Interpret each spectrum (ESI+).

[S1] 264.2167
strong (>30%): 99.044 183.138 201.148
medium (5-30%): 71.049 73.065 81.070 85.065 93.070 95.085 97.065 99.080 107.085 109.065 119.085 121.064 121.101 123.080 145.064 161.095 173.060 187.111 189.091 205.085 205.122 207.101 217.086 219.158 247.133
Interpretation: Mass differences fit C2H7N to 219.158. Assigned ions: 201.148 C11H21O3+, 183.138 C11H19O2+. Likely formula C13H26O4 ([M+NH4]+, ion C13H30NO4+). Retention time: 146 s.

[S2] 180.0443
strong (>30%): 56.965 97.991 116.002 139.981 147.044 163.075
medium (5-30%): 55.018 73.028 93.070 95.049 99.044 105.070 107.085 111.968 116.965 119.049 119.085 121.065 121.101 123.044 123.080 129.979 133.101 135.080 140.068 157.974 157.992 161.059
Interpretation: Small ions: 105.070 C8H9+, 73.028 C3H5O2+, 55.018 C3H3O+. Formula: undetermined. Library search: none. Retention time: 147 s.

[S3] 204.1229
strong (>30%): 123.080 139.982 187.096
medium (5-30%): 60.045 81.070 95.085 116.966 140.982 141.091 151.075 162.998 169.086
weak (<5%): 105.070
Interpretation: Mass differences fit NH3 to 187.096, H2O + NH3 to 169.086. Likely formula C9H14O4 ([M+NH4]+, ion C9H18NO4+). Retention time: 147 s.

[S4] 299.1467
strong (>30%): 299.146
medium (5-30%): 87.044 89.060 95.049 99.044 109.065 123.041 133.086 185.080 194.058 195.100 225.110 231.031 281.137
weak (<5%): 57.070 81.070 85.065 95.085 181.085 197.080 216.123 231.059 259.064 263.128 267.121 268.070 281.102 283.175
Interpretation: Mass differences fit H2O to 281.137, CH4O to 267.121. Small ions: 133.086 C6H13O3+, 109.065 C7H9O+, 99.044 C5H7O2+, 95.085 C7H11+, 95.049 C6H7O+, 89.060 C4H9O2+, 87.044 C4H7O2+, 81.070 C6H9+. Often a marker: 133.086 (polyethylene glycol unit), 89.060 (polyethylene glycol unit); isomers are possible. Formula: undetermined. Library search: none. Retention time: 148 s.

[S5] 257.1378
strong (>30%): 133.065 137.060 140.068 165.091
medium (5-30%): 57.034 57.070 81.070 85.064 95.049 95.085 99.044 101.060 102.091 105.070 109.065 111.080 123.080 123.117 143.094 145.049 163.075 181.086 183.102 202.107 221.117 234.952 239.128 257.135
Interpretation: Best ion formula, uncertain: C13H21O5+. Retention time: 150 s.
Chance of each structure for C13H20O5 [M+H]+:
  2-[4-(3-Hydroxypropyl)-2-methoxyphenoxy]-1,3-propanediol, COc1cc(CCCO)ccc1OC(CO)CO, p=0.42
  not listed, p=0.58

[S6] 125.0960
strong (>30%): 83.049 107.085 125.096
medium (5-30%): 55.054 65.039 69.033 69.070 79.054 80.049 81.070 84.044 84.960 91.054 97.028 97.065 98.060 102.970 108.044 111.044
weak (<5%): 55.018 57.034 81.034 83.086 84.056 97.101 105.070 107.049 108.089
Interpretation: Mass differences fit H2O to 107.085, C2H4 to 97.065, C3H6 to 83.049, C2H6O to 79.054. Main product ions: 107.085 C8H11+, 83.049 C5H7O+. Likely formula C8H12O ([M+H]+, ion C8H13O+). Retention time: 150 s.
Chance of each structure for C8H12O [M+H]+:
  2,4-dimethylcyclohex-2-en-1-one, CC1=CC(C)CCC1=O, p=0.05
  3,4-dimethylcyclohex-2-en-1-one, CC1=CC(=O)CCC1C, p=0.05
  1-(5-methylcyclopenten-1-yl)ethanone, CC(=O)C1=CCCC1C, p=0.03
  2,3-Dimethyl-2-cyclohexen-1-one, CC1=C(C)C(=O)CCC1, p=0.03
  not listed, p=0.84

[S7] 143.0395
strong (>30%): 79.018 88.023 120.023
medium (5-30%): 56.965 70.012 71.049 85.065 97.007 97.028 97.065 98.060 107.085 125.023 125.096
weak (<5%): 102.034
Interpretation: Small ions: 98.060 C5H8NO+, 97.065 C6H9O+, 71.049 C4H7O+. Formula: undetermined. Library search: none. Retention time: 151 s.

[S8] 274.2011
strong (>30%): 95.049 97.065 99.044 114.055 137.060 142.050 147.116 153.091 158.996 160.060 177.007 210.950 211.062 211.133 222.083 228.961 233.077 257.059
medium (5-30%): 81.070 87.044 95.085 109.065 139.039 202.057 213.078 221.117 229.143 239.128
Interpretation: Mass differences fit C2H7N to 229.143. Fragments: 211.133 C12H19O3+, 160.060 C6H10NO4+. Best ion formula, uncertain: C14H28NO4+. Retention time: 151 s.

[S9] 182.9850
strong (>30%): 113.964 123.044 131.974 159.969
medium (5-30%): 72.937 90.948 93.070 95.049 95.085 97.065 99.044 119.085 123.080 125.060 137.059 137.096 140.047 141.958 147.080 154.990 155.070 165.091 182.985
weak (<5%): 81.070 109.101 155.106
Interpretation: Likely iron adduct ion: FeC5H7N2O2+. Retention time: 153 s.

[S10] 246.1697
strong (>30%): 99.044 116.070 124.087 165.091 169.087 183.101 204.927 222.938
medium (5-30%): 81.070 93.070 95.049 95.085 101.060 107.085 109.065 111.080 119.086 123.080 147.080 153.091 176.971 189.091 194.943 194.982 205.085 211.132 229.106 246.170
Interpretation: Mass differences fit H2O + NH3 to 211.132. Composition C12H24NO4+; not identified further. Retention time: 154 s.

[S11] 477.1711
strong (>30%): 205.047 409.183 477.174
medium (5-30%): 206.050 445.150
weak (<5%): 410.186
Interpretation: Best ion formula, uncertain: C22H30NaO10+. Retention time: 154 s.

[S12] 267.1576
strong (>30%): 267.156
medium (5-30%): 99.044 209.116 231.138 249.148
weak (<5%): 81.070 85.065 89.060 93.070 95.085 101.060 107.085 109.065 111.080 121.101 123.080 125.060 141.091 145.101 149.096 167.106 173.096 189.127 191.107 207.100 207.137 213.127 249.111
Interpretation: Mass differences fit H2O to 249.148, C2H4O2 to 207.137. Small ions: 149.096 C10H13O+, 125.060 C7H9O2+, 123.080 C8H11O+, 121.101 C9H13+, 109.065 C7H9O+, 101.060 C5H9O2+, 99.044 C5H7O2+, 89.060 C4H9O2+. Formula: undetermined. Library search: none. Retention time: 154 s.

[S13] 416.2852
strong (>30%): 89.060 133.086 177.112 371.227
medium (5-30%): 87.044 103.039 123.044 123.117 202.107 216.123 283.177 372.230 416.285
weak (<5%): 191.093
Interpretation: Mass differences fit C2H7N to 371.227. Likely formula C18H38O9 ([M+NH4]+, ion C18H42NO9+). Likely class: Organooxygen compounds. Retention time: 157 s.
Chance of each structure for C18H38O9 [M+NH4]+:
  3,6,9,12,15,18,21,24-octaoxahexacosan-1-ol, CCOCCOCCOCCOCCOCCOCCOCCOCCO, p=0.41
  not listed, p=0.59

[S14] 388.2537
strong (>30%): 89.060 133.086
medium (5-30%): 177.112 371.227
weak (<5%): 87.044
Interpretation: Mass differences fit NH3 to 371.227. Likely Octaethylene glycol, OCCOCCOCCOCCOCCOCCOCCOCCO (C16H34O9, [M+NH4]+). Likely class: Organooxygen compounds. Retention time: 158 s.
Chance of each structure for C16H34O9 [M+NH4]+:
  Octaethylene glycol, OCCOCCOCCOCCOCCOCCOCCOCCO, p=0.90
  not listed, p=0.10

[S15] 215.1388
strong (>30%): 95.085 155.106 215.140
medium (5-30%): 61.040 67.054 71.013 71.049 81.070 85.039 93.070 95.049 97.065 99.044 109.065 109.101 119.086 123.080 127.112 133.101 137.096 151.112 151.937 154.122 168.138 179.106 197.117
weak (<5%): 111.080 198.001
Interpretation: Small ions: 155.106 C9H15O2+, 154.122 C9H16NO+, 151.112 C10H15O+, 127.112 C8H15O+, 109.101 C8H13+, 95.085 C7H11+, 81.070 C6H9+, 71.049 C4H7O+. Candidate ion formulas, none certain: C10H19N2O3+ (score 0.42, explains 84%). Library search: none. Retention time: 159 s.

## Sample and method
Source given for the study: built environment
Mass spectrometer: Q Exactive
Study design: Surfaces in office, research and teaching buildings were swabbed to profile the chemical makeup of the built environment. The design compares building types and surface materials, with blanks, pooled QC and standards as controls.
Sample metadata: setting: research building; method: C18 positive ESI Q Exactive Plus; extract: 50% ethanol; surface location: building_door_handle; material: metal surface swab
Dataset: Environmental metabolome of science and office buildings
